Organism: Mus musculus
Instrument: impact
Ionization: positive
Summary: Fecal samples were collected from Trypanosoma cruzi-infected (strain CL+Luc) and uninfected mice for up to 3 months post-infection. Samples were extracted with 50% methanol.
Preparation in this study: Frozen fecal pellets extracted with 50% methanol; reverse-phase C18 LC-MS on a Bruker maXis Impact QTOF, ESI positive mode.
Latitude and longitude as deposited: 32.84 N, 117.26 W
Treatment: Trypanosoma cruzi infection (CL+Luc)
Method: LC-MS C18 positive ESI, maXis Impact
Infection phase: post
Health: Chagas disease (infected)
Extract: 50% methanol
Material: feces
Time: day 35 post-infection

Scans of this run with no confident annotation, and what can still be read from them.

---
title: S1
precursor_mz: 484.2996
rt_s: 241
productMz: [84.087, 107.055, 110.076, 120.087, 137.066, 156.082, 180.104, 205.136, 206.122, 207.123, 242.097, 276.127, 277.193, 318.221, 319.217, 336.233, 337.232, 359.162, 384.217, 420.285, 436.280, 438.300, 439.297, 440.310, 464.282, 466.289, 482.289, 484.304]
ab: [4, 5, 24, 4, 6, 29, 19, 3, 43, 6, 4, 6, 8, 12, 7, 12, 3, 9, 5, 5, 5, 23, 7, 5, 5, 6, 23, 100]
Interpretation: Mass differences fit H2O to 466.289, CO2 to 440.310, CH2O2 + H2O to 420.285. Formula: undetermined. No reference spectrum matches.

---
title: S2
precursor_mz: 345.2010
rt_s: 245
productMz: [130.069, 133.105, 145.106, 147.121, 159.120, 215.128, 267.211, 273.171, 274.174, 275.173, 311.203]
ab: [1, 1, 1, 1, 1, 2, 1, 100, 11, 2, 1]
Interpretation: Formula candidates: C20H29N2OS+ 0.49. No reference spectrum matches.

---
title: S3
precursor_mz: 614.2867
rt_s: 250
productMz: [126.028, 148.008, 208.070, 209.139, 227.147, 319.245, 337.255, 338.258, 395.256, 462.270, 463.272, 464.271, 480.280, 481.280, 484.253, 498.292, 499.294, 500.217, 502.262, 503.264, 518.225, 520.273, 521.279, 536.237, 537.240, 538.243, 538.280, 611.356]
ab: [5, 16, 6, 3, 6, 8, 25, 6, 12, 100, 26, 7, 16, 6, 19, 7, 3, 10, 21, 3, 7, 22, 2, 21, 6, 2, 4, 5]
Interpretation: Mass differences fit C6H6 to 536.237. Ion C26H49N2O10S2+, likely [M+NH4]+ of C26H45NO10S2; structure open. What was isolated is the M+1 isotope of that ion. (p = 0.75)

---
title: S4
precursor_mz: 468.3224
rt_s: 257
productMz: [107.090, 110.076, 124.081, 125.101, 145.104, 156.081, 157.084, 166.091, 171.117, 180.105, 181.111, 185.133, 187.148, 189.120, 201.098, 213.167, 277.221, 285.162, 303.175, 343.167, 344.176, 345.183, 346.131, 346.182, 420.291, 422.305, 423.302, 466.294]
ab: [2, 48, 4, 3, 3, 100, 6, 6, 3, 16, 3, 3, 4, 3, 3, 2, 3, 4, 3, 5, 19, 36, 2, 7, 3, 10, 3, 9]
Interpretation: Best ion formula, uncertain: C28H42N3O3+. A better scan would help confirm this.

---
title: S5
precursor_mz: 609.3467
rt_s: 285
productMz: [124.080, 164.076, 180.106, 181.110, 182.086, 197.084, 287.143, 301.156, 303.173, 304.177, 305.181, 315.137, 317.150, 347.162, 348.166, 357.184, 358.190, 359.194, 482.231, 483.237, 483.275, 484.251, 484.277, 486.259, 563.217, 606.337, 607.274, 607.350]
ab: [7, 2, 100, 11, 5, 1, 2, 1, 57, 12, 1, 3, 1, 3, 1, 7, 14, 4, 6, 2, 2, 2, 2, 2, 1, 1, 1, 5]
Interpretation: Best ion formula, uncertain: C40H46N2NaO2+. This ion alone may not settle the call. Some main peaks are unassigned, so the spectrum may be mixed.

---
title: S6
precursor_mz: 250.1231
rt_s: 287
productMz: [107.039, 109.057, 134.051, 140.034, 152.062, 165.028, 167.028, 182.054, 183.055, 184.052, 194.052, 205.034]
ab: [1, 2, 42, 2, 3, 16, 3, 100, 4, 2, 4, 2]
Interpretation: Formula candidates: C9H20N3O3S+ 0.12. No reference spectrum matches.

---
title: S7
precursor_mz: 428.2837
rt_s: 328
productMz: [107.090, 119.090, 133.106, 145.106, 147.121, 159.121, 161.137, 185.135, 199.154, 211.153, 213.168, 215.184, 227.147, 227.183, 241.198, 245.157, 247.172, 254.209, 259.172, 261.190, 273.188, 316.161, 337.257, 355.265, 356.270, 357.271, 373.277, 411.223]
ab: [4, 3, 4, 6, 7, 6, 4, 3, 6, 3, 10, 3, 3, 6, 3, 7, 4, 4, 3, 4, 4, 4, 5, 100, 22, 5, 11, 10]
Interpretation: Formula candidates: C23H42NO4S+ 0.30. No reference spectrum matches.

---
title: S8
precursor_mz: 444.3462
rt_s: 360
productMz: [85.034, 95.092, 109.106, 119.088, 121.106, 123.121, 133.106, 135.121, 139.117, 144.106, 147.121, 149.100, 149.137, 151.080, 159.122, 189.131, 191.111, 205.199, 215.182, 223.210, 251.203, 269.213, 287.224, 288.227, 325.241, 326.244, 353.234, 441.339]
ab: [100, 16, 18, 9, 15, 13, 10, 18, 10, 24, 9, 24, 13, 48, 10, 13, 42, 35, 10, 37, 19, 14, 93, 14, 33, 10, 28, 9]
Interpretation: Formula: undetermined. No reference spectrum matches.

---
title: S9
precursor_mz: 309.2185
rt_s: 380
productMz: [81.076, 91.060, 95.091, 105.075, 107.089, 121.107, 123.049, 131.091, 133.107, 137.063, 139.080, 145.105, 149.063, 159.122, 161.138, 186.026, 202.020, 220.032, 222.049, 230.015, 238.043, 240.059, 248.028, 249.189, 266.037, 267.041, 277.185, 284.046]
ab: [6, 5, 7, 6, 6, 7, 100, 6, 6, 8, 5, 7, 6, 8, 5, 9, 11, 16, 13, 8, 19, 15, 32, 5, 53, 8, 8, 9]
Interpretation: Reads as calcium adduct ion (CaC11H33N4O3+). (p = 0.54)

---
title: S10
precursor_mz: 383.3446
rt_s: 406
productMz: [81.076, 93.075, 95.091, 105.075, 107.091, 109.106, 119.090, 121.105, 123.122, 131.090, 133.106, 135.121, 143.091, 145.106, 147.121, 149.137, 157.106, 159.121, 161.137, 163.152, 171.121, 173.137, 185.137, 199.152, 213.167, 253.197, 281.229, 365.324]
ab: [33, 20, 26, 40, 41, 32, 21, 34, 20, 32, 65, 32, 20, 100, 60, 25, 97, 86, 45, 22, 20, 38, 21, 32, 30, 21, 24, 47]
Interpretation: Best ion formula, uncertain: C26H43N2+. The call may need more than this one scan. Some main peaks are unassigned, so the spectrum may be mixed.

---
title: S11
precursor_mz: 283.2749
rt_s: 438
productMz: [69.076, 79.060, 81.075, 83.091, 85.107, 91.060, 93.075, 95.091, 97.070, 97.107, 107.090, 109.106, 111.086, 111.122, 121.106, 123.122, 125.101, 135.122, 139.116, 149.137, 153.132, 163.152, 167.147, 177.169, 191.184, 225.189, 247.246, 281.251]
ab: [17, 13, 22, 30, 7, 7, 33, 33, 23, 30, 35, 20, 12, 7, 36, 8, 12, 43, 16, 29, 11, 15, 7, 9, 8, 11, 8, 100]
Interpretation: Best ion formula, uncertain: C17H35N2O+. The call may need more than this one scan. Some main peaks are unassigned, so the spectrum may be mixed.

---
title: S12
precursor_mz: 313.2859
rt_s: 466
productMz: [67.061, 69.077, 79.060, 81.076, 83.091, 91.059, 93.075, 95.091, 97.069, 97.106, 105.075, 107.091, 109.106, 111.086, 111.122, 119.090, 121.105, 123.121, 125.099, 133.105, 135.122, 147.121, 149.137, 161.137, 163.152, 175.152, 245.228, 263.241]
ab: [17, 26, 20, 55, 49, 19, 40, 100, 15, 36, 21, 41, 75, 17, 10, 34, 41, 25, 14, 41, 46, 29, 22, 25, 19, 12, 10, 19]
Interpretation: Best ion formula, uncertain: C18H37N2O2+. A better scan would help confirm this. Some main peaks are unassigned, so the spectrum may be mixed.

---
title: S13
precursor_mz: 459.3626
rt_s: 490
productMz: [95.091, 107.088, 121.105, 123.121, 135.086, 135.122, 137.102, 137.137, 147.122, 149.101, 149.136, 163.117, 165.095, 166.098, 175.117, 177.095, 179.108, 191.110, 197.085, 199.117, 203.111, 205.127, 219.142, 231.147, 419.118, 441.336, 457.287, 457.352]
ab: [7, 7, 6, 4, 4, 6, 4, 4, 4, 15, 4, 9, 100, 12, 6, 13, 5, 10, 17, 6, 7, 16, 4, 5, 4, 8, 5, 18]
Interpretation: Formula candidates: C25H51N2O3S+ 0.17. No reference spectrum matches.

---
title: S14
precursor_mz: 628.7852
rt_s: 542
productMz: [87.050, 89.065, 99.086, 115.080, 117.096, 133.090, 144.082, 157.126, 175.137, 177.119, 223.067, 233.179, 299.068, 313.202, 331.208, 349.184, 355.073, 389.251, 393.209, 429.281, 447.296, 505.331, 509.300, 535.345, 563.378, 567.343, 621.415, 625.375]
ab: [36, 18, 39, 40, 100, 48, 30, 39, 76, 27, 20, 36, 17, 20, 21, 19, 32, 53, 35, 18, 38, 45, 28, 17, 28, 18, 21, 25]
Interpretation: Likely siloxane background ion. A better scan would help confirm this. (p = 0.92)

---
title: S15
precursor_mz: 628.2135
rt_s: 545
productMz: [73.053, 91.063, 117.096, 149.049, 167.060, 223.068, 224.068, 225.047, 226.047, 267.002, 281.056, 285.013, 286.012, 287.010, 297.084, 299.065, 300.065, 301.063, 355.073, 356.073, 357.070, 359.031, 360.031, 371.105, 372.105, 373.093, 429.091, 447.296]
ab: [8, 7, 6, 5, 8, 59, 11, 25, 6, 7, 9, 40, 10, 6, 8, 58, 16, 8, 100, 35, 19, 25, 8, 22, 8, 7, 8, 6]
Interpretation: Likely siloxane background ion. (p = 0.95)

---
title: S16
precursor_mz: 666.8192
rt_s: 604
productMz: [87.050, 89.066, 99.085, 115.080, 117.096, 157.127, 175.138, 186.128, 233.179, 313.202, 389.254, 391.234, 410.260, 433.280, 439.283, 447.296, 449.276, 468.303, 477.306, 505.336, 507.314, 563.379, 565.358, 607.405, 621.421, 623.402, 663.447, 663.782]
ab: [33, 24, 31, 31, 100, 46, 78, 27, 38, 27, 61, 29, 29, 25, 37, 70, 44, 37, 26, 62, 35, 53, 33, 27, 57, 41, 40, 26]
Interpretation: Likely inorganic or metal-containing ion. A better scan would help confirm this. (p = 0.75)

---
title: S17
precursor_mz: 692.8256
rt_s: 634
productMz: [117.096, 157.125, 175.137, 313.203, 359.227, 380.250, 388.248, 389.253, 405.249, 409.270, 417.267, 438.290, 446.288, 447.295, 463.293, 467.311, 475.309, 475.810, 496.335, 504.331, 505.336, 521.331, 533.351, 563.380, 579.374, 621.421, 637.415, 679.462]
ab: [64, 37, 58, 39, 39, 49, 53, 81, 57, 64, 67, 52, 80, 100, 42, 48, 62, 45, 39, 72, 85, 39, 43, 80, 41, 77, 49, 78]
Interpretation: Likely inorganic or metal-containing ion. A better scan would help confirm this. (p = 0.78)

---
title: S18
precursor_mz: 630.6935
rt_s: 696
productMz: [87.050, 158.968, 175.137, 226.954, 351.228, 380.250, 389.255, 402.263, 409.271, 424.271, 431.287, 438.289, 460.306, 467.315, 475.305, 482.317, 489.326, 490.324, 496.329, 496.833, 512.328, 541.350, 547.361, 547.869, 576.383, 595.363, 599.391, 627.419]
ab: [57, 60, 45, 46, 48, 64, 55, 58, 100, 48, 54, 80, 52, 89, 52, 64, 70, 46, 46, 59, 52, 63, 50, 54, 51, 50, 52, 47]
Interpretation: Likely inorganic or metal-containing ion. A better scan would help confirm this. (p = 0.72)

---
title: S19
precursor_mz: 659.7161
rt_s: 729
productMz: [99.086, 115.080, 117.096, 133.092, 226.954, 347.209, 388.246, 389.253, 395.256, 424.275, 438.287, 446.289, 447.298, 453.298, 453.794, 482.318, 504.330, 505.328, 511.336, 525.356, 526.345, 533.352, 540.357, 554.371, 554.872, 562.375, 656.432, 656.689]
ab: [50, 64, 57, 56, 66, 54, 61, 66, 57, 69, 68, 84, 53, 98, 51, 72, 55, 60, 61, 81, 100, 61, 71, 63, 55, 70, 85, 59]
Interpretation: Likely inorganic or metal-containing ion. A better scan would help confirm this. (p = 0.73)
